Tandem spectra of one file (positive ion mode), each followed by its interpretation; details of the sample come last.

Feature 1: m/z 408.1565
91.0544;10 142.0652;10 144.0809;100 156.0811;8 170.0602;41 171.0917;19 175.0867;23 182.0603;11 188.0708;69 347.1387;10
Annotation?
Low-mass fragments fit 171.0917 C11H11N2+, 156.0811 C11H10N+, 144.0809 C10H10N+, 142.0652 C10H8N+, 91.0544 C7H7+. Candidate ion formulas, none certain: C22H22N3O5+ (92% of fragment height). RT = 7.5 min

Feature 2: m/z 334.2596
71.0860;8[C5H11+] 99.0441;9[C5H7O2+] 99.0807;8[C6H11O+] 111.0804;14[C7H11O+] 113.0599;25[C6H9O2+] 130.0653;100 137.1333;8[C10H17+] 139.0751;33[C8H11O2+] 171.1020;16[C9H15O3+] 253.1803;10[C15H25O3+ loss of C2H11NO2]
What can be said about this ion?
Best ion formula, uncertain: C17H36NO5+. (p = 0.76). RT = 8.2 min

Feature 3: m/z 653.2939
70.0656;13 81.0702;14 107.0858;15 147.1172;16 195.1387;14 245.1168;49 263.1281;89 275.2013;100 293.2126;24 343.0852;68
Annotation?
Low-mass fragments fit 147.1172 C11H15+, 107.0858 C8H11+, 81.0702 C6H9+, 70.0656 C4H8N+. RT = 8.7 min

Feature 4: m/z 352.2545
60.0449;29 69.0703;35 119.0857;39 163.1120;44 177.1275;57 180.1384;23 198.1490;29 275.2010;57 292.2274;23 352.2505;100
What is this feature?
Low-mass fragments fit 119.0857 C9H11+, 69.0703 C5H9+, 60.0449 C2H6NO+. RT = 8.7 min

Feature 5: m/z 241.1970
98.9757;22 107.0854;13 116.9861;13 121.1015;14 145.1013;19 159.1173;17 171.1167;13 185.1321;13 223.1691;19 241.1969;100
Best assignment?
Possibly a dimer of the ion at 121.1015. Low-mass fragments fit 159.1173 C12H15+, 145.1013 C11H13+, 121.1015 C9H13+, 107.0854 C8H11+. RT = 9.0 min

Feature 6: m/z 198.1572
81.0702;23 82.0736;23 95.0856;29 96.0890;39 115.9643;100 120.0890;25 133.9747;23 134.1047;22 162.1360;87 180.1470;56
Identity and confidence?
The ion is C12H21O2+. What was isolated is the M+1 isotope of that ion. RT = 9.3 min

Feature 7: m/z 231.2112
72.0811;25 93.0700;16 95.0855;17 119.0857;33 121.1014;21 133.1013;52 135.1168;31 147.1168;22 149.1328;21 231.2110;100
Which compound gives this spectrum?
Low-mass fragments fit 149.1328 C11H17+, 147.1168 C11H15+, 135.1168 C10H15+, 133.1013 C10H13+, 121.1014 C9H13+, 119.0857 C9H11+, 95.0855 C7H11+, 93.0700 C7H9+. RT = 10.9 min

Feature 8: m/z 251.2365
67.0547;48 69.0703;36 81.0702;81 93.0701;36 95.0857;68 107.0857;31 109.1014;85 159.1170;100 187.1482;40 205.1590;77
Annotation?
Low-mass fragments fit 109.1014 C8H13+, 107.0857 C8H11+, 95.0857 C7H11+, 93.0701 C7H9+, 81.0702 C6H9+, 69.0703 C5H9+, 67.0547 C5H7+. RT = 11.3 min

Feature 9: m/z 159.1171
76.9332;3 94.9438;1 105.0700;5[C8H9+ loss of C4H6] 117.0698;8[C9H9+ loss of C3H6] 117.9597;15 131.0857;15[C10H11+ loss of C2H4] 135.9702;2 144.0932;7[C11H12+•] 157.1014;3 159.1171;100[C12H15+ (precursor)]
Annotation?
The ion is C12H15+. Possibly formed in the source. (p = 1.00). RT = 11.3 min

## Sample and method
Sample origin: Bacteroides thetaiotaomicron
Acquired on: Q Exactive
Preparation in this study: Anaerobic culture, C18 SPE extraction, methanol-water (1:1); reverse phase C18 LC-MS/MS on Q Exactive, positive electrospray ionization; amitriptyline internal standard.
Treatment: Lettuce extract
Medium: PSB
Extract: C18 SPE, methanol-water (1:1)
Method: C18 reverse phase, positive mode, Q Exactive
Strain: VPI-5482
Time: 0 h
Dataset: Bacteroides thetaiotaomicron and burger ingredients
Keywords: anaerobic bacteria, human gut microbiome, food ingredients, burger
